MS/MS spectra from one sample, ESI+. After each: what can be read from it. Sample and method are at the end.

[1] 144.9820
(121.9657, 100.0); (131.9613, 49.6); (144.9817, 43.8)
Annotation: Reads as inorganic or metal-containing ion. It comes off at 8.0 min.

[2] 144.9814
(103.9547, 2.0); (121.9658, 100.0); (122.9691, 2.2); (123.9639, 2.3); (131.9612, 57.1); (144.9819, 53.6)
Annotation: Reads as inorganic or metal-containing ion. It comes off at 8.1 min.

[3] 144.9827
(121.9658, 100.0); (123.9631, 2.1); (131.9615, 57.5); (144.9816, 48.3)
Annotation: Reads as inorganic or metal-containing ion. It comes off at 8.1 min.

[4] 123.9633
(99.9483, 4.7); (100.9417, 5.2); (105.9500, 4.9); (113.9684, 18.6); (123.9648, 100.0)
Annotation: Reads as inorganic or metal-containing ion. It comes off at 8.1 min.

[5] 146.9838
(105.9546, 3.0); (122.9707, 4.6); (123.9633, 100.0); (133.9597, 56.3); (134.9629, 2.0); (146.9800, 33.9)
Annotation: Reads as inorganic or metal-containing ion. It comes off at 8.2 min.

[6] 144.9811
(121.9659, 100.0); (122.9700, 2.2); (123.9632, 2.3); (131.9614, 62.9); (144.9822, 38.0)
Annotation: Reads as inorganic or metal-containing ion. It comes off at 8.2 min.

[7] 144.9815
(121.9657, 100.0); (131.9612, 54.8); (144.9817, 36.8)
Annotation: Reads as inorganic or metal-containing ion. It comes off at 8.2 min.

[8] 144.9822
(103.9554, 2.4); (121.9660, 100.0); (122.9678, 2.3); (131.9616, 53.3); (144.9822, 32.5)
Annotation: Reads as inorganic or metal-containing ion. It comes off at 8.3 min.

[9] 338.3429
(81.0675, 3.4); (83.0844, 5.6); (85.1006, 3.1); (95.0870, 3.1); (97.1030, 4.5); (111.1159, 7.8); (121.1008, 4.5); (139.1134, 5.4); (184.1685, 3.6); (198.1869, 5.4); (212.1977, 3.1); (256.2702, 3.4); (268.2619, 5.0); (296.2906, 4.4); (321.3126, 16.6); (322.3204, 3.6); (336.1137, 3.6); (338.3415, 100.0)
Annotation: Tentatively the lipid FA 22:1 amide (C22H43NO, [M+H]+). It comes off at 8.3 min.

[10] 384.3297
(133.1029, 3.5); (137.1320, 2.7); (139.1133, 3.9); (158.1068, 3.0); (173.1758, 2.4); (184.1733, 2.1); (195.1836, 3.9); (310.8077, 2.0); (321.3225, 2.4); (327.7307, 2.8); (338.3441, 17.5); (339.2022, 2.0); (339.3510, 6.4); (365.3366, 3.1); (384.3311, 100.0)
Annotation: No annotation. It comes off at 8.3 min.

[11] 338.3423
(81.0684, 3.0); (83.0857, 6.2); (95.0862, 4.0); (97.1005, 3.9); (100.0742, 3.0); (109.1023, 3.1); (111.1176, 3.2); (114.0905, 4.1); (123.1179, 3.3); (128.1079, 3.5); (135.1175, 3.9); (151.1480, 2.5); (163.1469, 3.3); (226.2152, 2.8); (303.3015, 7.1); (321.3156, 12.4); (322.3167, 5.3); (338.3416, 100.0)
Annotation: Tentatively the lipid FA 22:1 amide (C22H43NO, [M+H]+). It comes off at 8.4 min.
Fragment ions: 83.0857 C6H11+ | 95.0862 C7H11+ | 97.1005 C7H13+ | 111.1176 C8H15+ | 114.0905 C6H12NO+ | 135.1175 C10H15+ | 151.1480 C11H19+ | 163.1469 C12H19+ | 226.2152 C14H28NO+ | 321.3156 C22H41O+ (NH3 lost) | 338.3416 C22H44NO+ precursor

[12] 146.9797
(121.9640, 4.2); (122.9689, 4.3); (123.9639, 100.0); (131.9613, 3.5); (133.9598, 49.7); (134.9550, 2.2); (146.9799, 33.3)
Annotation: Reads as inorganic or metal-containing ion. It comes off at 8.5 min.

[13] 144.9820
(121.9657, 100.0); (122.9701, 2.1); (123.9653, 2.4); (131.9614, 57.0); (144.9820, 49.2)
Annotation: Reads as inorganic or metal-containing ion. It comes off at 8.5 min.

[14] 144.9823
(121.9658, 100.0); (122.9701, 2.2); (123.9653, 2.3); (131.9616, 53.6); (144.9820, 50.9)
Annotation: Reads as inorganic or metal-containing ion. It comes off at 8.6 min.

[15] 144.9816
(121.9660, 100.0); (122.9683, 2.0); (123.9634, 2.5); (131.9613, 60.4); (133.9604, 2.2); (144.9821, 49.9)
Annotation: Reads as inorganic or metal-containing ion. It comes off at 8.6 min.

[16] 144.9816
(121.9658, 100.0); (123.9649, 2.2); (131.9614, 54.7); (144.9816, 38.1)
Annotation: Reads as inorganic or metal-containing ion. It comes off at 8.6 min.

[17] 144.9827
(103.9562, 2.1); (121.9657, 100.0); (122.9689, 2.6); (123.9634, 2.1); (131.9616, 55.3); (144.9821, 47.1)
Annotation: Reads as inorganic or metal-containing ion. It comes off at 8.6 min.

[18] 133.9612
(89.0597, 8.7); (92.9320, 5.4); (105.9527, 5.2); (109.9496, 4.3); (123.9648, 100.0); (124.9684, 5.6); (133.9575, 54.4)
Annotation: Reads as inorganic or metal-containing ion. It comes off at 8.7 min.

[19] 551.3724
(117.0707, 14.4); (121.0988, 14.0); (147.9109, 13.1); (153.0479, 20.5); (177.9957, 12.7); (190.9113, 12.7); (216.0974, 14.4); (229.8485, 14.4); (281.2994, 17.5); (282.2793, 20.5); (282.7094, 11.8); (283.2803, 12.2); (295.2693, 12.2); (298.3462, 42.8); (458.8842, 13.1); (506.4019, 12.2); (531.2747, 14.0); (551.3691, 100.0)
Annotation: Tentative composition C33H52NaO5+. Another ion of the same compound would help confirm this. It comes off at 8.7 min.

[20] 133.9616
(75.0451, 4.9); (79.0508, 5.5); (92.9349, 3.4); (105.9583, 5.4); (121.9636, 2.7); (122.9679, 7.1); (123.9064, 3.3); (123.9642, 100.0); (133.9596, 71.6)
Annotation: Reads as inorganic or metal-containing ion. This scan alone may not settle the call. It comes off at 8.9 min.

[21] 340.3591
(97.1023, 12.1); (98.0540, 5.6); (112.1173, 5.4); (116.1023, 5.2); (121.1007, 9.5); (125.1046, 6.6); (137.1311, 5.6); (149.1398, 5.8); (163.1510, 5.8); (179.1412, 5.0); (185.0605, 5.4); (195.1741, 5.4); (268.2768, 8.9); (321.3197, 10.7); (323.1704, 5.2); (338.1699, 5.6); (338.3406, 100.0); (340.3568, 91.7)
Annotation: Ion formula C22H46NO+; adduct and structure open. This scan alone may not settle the call. It comes off at 8.9 min.

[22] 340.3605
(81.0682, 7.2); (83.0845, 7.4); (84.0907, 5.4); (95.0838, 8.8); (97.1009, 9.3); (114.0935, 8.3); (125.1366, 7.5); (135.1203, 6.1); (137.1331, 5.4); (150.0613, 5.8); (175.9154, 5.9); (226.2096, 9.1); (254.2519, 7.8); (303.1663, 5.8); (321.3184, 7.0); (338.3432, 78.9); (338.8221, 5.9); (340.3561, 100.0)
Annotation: No annotation. It comes off at 8.9 min.

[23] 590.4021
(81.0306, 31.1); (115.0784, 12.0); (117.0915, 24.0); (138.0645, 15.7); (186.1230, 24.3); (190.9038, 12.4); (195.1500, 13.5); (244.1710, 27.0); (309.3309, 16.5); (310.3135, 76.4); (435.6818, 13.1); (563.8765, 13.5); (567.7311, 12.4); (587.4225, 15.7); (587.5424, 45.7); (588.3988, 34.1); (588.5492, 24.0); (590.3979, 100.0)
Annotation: Tentative composition C32H57NNaO7+. Another ion of the same compound would help confirm this. It comes off at 9.0 min.

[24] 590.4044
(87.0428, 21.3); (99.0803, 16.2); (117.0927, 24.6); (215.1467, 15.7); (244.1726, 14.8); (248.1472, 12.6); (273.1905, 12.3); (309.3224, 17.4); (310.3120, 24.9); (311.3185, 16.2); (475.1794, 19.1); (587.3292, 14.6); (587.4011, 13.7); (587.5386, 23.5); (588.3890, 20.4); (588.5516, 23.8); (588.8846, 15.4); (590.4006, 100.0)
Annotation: Tentative composition C32H57NNaO7+. Another ion of the same compound would help confirm this. It comes off at 9.0 min.

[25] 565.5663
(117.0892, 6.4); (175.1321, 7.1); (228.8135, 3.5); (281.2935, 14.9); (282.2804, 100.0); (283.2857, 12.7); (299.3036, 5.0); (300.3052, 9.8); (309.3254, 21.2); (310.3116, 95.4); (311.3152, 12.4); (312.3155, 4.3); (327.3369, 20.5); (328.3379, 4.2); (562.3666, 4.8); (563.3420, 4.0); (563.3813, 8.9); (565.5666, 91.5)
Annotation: Tentative composition C36H73N2O2+. This scan alone may not settle the call. It comes off at 9.1 min.
Possible structures for C36H72N2O2 [M+H]+ (probability): 0.27 N-[2-(hexadecanoylamino)ethyl]octadecanamide, CCCCCCCCCCCCCCCCCC(=O)NCCNC(=O)CCCCCCCCCCCCCCC | 0.11 N-[4-(hexadecanoylamino)butyl]hexadecanamide, CCCCCCCCCCCCCCCC(=O)NCCCCNC(=O)CCCCCCCCCCCCCCC | 0.62 something else
Fragment ions: 281.2935 C18H37N2+ | 299.3036 C18H39N2O+ | 309.3254 C20H41N2+ | 310.3116 C20H40NO+ | 327.3369 C20H43N2O+ | 565.5666 C36H73N2O2+ precursor

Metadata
Species named by the depositors: Homo sapiens
Acquired on: maXis
Study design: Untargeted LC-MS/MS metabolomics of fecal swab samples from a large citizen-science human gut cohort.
Dataset: AmericanGut3K dataset
